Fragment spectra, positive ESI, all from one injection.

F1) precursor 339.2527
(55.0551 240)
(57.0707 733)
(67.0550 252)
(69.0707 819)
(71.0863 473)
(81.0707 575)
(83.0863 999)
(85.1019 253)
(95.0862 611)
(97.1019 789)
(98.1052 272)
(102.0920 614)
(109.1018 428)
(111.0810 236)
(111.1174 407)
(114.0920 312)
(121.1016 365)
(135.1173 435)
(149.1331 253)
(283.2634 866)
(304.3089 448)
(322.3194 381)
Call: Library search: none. No formula scored well. Low-mass fragments fit 149.1331 C11H17+, 135.1173 C10H15+, 121.1016 C9H13+, 114.0920 C6H12NO+, 111.1174 C8H15+, 111.0810 C7H11O+, 109.1018 C8H13+, 102.0920 C5H12NO+, 97.1019 C7H13+, 95.0862 C7H11+, 85.1019 C6H13+, 83.0863 C6H11+, 81.0707 C6H9+, 71.0863 C5H11+, 69.0707 C5H9+, 67.0550 C5H7+, 57.0707 C4H9+, 55.0551 C4H7+. RT 817 s.

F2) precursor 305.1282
(67.0550 166) (C5H7+)
(69.0707 239) (C5H9+)
(81.0706 341) (C6H9+)
(83.0863 146)
(93.0705 222) (C7H9+)
(95.0497 128) (C6H7O+)
(95.0861 375) (C7H11+)
(105.0712 115) (C8H9+)
(107.0862 234) (C8H11+)
(109.0655 234) (C7H9O+)
(109.1018 232)
(111.0813 168) (C7H11O+)
(121.1017 456)
(123.1174 210)
(135.1173 232)
(149.1332 172)
(177.1643 115)
(260.1073 160) (C18H14NO+)
(275.1177 256)
(287.1189 999) (C19H15N2O+)
(287.2380 129)
(305.1291 583) (precursor)
Call: Best ion formula, uncertain: C19H17N2O2+. RT 812 s.

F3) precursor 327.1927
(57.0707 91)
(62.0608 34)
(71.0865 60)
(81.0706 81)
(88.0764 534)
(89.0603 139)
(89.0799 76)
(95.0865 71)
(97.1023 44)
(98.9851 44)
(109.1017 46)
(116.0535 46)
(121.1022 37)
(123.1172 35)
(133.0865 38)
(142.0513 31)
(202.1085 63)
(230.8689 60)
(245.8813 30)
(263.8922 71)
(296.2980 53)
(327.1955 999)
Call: Ion formula C19H28NaO3+; adduct and structure open. This ion alone may not settle the call. RT 820 s.

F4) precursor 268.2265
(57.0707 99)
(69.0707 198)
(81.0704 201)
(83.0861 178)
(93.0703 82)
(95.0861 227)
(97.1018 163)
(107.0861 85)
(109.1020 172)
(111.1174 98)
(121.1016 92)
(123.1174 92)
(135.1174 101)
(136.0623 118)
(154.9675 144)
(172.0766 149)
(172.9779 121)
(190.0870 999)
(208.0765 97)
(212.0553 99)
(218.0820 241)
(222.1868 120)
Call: Best ion formula, uncertain: C16H30NO2+. RT 819 s.

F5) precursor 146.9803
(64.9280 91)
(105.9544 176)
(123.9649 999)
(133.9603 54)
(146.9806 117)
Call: Likely magnesium adduct ion: MgC2H4N2O2Cl+. RT 819 s.

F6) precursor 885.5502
(184.0741 61)
(519.2365 34)
(547.2349 999) (C33H31N4O4+)
(579.2617 170) (C34H35N4O5+)
(606.2501 275) (C35H34N4O6+•)
(607.2572 772) (C35H35N4O6+)
(857.5558 55)
Call: [M+H]+ of C55H72N4O6; a weak lead is Pheophytin-b, C=Cc1c(C)c2cc3nc(c4c5[nH]c(cc6nc(cc1[nH]2)C(C=O)=C6CC)c(C)c5C(=O)C4C(=O)OC)C(CCC(=O)OCC=C(C)CCCC(C)CCCC(C)CCCC(C)C)C3C or something close to it. Class: Tetrapyrroles and derivatives. RT 817 s.
Chance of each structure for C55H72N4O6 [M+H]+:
  Pheophytin-b, C=Cc1c(C)c2cc3nc(c4c5[nH]c(cc6nc(cc1[nH]2)C(C=O)=C6CC)c(C)c5C(=O)C4C(=O)OC)C(CCC(=O)OCC=C(C)CCCC(C)CCCC(C)CCCC(C)C)C3C: 0.67
  other: 0.33

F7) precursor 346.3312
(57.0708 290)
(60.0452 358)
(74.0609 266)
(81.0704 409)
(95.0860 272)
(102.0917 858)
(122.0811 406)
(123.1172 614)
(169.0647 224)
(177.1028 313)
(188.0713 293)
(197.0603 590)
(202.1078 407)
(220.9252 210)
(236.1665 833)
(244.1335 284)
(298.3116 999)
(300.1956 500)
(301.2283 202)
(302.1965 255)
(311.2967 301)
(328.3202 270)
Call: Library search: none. No formula scored well. Neutral losses: H2O + NH3 to 311.2967. Low-mass fragments fit 123.1172 C9H15+, 122.0811 C4H12NO3+, 102.0917 C5H12NO+, 95.0860 C7H11+, 81.0704 C6H9+, 74.0609 C3H8NO+, 60.0452 C2H6NO+. RT 813 s.

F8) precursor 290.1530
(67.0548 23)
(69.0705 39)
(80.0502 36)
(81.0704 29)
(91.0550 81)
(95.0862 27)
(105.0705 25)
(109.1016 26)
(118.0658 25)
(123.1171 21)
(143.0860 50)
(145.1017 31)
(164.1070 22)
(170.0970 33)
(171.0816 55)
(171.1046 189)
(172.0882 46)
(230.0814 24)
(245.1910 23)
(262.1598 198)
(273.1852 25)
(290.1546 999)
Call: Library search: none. Candidate ion formulas, none certain: C20H20NO+, score 0.75; C12H24N3O3S+, score 0.10. If right, neutral C20H19NO, [M+H]+. Assuming C20H20NO+: assigned ions: 262.1598 C19H20N+, 171.0816 C12H11O+, 170.0970 C12H12N+, 164.1070 C10H14NO+, 145.1017 C11H13+, 143.0860 C11H11+, 118.0658 C8H8N+, 109.1016 C8H13+, 105.0705 C8H9+, 95.0862 C7H11+, 91.0550 C7H7+, 81.0704 C6H9+, 80.0502 C5H6N+, 69.0705 C5H9+, 67.0548 C5H7+. Neutral losses: CO to 262.1598. RT 813 s.

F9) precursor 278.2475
(67.0551 633) (C5H7+)
(69.0707 183) (C5H9+)
(81.0706 837) (C6H9+)
(83.0861 157) (C6H11+)
(93.0705 279) (C7H9+)
(95.0862 999) (C7H11+)
(107.0860 202) (C8H11+)
(109.1018 617) (C8H13+)
(115.9647 530)
(121.1016 326) (C9H13+)
(122.1053 127)
(123.1175 347) (C9H15+)
(135.1176 313) (C10H15+)
(136.1209 193)
(137.1330 197) (C10H17+)
(147.1172 136) (C11H15+)
(149.1328 182) (C11H17+)
(156.9917 143)
(163.0762 156)
(213.9315 320)
(243.2121 127) (C18H27+)
(261.2218 204) (C18H29O+)
Call: Tentatively the lipid FA 18:3 amide (C18H31NO, [M+H]+). RT 812 s.

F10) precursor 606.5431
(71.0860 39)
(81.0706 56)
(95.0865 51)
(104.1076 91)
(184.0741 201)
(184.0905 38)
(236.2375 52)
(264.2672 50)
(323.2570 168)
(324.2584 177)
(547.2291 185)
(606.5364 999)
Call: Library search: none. No formula scored well. Low-mass fragments fit 104.1076 C5H14NO+, 95.0865 C7H11+, 81.0706 C6H9+, 71.0860 C5H11+. Commonly read as 104.1076 (choline), though other structures fit. RT 820 s.

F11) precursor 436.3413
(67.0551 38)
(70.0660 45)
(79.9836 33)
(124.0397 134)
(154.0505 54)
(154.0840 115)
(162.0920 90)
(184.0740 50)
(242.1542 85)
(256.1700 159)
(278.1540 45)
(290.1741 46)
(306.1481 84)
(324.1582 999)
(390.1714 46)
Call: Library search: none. No formula scored well. Low-mass fragments fit 154.0505 C7H8NO3+, 124.0397 C6H6NO2+. RT 821 s.

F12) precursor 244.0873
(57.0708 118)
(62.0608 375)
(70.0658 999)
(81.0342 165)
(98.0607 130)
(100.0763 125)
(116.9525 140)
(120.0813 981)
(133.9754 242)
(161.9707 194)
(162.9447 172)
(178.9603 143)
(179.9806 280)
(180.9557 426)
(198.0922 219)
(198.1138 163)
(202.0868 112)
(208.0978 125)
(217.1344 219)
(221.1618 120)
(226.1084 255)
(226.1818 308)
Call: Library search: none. No formula scored well. Low-mass fragments fit 120.0813 C8H10N+, 100.0763 C5H10NO+, 98.0607 C5H8NO+, 81.0342 C5H5O+, 70.0658 C4H8N+, 62.0608 C2H8NO+. Commonly read as 120.0813 (phenylalanine immonium), 70.0658 (proline immonium), though other structures fit. RT 812 s.

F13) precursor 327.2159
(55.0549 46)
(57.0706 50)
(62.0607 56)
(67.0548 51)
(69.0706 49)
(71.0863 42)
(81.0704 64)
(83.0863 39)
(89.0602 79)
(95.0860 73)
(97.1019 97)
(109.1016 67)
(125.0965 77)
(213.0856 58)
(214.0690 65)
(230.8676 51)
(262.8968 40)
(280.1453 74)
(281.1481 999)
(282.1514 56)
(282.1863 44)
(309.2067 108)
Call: Best ion formula, uncertain: C18H31O5+. This spectrum alone may not be enough to confirm it. Much of the strong signal is not assigned to this ion. RT 812 s.

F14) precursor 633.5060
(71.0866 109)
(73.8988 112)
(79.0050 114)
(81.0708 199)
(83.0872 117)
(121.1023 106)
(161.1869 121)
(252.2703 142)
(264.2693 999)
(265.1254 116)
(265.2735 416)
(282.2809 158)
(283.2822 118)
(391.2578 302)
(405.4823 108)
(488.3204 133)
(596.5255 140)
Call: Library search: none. No formula scored well. Low-mass fragments fit 121.1023 C9H13+, 81.0708 C6H9+. RT 821 s.

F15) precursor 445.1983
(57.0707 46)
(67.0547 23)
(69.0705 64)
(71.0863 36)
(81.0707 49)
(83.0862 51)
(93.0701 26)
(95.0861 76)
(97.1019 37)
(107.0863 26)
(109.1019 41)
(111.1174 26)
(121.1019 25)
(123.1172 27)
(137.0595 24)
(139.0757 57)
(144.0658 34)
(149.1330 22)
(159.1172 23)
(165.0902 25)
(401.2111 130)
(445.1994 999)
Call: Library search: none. No formula scored well. Neutral losses: CO2 to 401.2111. Low-mass fragments fit 159.1172 C12H15+, 149.1330 C11H17+, 144.0658 C6H10NO3+, 123.1172 C9H15+, 121.1019 C9H13+, 111.1174 C8H15+, 109.1019 C8H13+, 107.0863 C8H11+, 97.1019 C7H13+, 95.0861 C7H11+, 93.0701 C7H9+, 83.0862 C6H11+, 81.0707 C6H9+, 71.0863 C5H11+, 69.0705 C5H9+, 67.0547 C5H7+, 57.0707 C4H9+. RT 812 s.

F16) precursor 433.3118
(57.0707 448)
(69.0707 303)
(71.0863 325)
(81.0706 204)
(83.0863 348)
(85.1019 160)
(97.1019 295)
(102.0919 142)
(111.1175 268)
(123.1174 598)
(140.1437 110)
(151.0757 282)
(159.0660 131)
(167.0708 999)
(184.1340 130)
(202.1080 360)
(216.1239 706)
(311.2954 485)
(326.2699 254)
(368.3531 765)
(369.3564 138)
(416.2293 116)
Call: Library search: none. No formula scored well. Low-mass fragments fit 159.0660 C7H11O4+, 140.1437 C9H18N+, 123.1174 C9H15+, 111.1175 C8H15+, 102.0919 C5H12NO+, 97.1019 C7H13+, 85.1019 C6H13+, 83.0863 C6H11+, 81.0706 C6H9+, 71.0863 C5H11+, 69.0707 C5H9+, 57.0707 C4H9+. RT 819 s.

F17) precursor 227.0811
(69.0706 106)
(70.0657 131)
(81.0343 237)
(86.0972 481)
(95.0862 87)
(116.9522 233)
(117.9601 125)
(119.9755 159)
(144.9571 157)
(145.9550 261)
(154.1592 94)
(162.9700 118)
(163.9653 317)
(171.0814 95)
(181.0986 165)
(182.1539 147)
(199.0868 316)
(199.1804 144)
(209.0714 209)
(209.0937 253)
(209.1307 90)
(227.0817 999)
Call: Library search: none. No formula scored well. Neutral losses: H2O to 209.0714, CO to 199.0868. Low-mass fragments fit 95.0862 C7H11+, 86.0972 C5H12N+, 81.0343 C5H5O+, 70.0657 C4H8N+, 69.0706 C5H9+. Commonly read as 86.0972 (leucine or isoleucine immonium), 70.0657 (proline immonium), though other structures fit. RT 820 s.

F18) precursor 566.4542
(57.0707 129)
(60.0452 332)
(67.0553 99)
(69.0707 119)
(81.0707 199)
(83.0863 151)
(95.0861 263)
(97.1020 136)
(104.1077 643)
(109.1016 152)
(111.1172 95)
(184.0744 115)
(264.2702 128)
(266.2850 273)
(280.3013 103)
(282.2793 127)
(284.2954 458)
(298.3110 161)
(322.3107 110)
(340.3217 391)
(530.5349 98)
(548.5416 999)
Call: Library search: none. No formula scored well. Low-mass fragments fit 111.1172 C8H15+, 109.1016 C8H13+, 104.1077 C5H14NO+, 97.1020 C7H13+, 95.0861 C7H11+, 83.0863 C6H11+, 81.0707 C6H9+, 69.0707 C5H9+, 60.0452 C2H6NO+, 57.0707 C4H9+. Commonly read as 104.1077 (choline), though other structures fit. RT 819 s.

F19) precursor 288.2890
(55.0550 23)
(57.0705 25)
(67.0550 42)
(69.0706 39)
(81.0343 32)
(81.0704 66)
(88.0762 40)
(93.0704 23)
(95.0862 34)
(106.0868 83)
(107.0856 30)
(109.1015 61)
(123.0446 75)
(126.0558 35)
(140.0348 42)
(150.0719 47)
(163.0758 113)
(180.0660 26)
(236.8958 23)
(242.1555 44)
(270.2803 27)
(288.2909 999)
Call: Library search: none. No formula scored well. Neutral losses: H2O to 270.2803. Low-mass fragments fit 106.0868 C4H12NO2+, 88.0762 C4H10NO+, 81.0704 C6H9+, 81.0343 C5H5O+, 69.0706 C5H9+, 67.0550 C5H7+, 57.0705 C4H9+, 55.0550 C4H7+. RT 819 s.

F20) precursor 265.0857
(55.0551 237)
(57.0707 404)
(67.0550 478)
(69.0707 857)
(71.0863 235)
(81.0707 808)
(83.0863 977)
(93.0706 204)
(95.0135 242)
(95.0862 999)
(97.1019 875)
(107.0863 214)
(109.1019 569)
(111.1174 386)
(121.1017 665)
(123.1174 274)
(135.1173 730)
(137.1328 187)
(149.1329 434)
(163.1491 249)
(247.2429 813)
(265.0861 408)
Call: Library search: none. Candidate ion formulas, none certain: C17H13O3+, score 0.87; C9H17N2O5S+, score 0.13. Assuming C17H13O3+: fragments: 95.0135 C5H3O2+, 67.0550 C5H7+. RT 812 s.

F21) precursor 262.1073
(57.0705 129) (C4H9+)
(58.0659 282) (C3H8N+)
(70.0660 192) (C4H8N+)
(81.0705 279) (C6H9+)
(94.0293 838) (C5H4NO+)
(95.0862 355) (C7H11+)
(107.0860 221) (C8H11+)
(109.1017 190) (C8H13+)
(120.0811 131) (C8H10N+)
(121.0842 173)
(121.1013 202) (C9H13+)
(135.1171 180)
(136.0756 135) (C8H10NO+)
(151.0759 464) (C9H11O2+)
(167.0610 168)
(184.0775 159) (C12H10NO+)
(185.0717 999)
(194.1370 140)
(202.0871 700) (C12H12NO2+)
(213.0662 304)
(244.0965 402)
(244.1203 240)
Call: Ion formula C14H16NO4+; adduct and structure open. RT 818 s.

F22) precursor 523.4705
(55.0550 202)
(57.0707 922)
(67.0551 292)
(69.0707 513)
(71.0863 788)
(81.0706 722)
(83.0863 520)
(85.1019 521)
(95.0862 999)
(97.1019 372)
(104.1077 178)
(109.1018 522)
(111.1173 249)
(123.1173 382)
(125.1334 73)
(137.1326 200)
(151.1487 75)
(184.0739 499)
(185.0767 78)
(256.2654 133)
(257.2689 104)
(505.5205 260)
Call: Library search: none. No formula scored well. Low-mass fragments fit 151.1487 C11H19+, 137.1326 C10H17+, 125.1334 C9H17+, 123.1173 C9H15+, 111.1173 C8H15+, 109.1018 C8H13+, 104.1077 C5H14NO+, 97.1019 C7H13+, 95.0862 C7H11+, 85.1019 C6H13+, 83.0863 C6H11+, 81.0706 C6H9+, 71.0863 C5H11+, 69.0707 C5H9+, 67.0551 C5H7+, 57.0707 C4H9+, 55.0550 C4H7+. Commonly read as 104.1077 (choline), though other structures fit. RT 820 s.

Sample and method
Source given for the study: cereal vinegar sediment (food)
Instrument: Q Exactive HF-X
Material: cereal vinegar sediment
Method: positive mode, HSS T3, Q Exactive HF-X
Extract: 80% methanol
Title: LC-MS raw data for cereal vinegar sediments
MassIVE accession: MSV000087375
